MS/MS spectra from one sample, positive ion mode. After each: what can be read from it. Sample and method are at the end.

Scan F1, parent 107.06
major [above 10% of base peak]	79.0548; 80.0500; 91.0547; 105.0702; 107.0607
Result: Fragments with one fitting formula: 80.0500 C5H6N+, 79.0548 C6H7+. RT = 11.8 min

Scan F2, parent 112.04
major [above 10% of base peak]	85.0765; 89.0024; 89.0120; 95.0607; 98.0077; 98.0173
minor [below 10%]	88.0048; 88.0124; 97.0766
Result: No confident match or formula. RT = 11.8 min

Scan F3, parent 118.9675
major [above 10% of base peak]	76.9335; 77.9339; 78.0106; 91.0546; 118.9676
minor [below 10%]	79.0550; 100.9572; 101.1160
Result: No annotation. RT = 11.9 min

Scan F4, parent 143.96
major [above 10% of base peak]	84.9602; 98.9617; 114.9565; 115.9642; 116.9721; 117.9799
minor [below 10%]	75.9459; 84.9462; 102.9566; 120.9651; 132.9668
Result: Reads as inorganic or metal-containing ion. RT = 11.9 min

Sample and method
Acquired on: Q Exactive
Sample metadata: dose: 10 uM; material: mixture of 137 standard compounds; run type: standard; method: Q Exactive
Dataset: 137 Standarts QE No Background
